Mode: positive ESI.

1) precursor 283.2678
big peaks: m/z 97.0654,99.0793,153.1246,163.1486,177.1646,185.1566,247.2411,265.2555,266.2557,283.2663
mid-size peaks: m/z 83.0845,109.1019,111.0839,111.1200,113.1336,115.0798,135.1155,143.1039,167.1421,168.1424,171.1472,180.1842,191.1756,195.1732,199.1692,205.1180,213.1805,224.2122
Fragments with one fitting formula: 83.0845 C6H11+. It comes off at 460 s.

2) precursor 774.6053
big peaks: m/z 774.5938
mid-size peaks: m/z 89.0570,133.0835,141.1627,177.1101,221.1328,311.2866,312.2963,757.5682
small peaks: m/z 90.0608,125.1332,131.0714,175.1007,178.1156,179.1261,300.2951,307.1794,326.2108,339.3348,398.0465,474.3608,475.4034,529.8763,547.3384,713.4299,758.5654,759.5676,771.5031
Fragments with one fitting formula: 141.1627 C10H21+, 125.1332 C9H17+. It comes off at 444 s.

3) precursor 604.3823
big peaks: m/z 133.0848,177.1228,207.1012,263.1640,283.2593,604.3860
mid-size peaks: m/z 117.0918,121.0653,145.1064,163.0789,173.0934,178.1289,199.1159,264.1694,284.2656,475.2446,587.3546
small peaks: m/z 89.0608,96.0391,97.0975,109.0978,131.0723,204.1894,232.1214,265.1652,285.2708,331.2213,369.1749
Ion formula probably C34H54NO8+. A better scan would help confirm this. It comes off at 403 s.

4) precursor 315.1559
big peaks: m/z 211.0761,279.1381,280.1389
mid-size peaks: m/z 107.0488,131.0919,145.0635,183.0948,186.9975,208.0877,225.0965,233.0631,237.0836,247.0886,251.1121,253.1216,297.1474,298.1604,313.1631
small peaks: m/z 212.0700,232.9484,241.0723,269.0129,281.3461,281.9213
Ion formula probably C17H24NaO4+. This ion alone may not settle the call. It comes off at 215 s.

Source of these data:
Organism: Homo sapiens
Acquired on: maXis
Preparation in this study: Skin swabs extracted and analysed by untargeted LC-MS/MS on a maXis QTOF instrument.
Clinical group: psoriasis
Material: skin swab
Dataset: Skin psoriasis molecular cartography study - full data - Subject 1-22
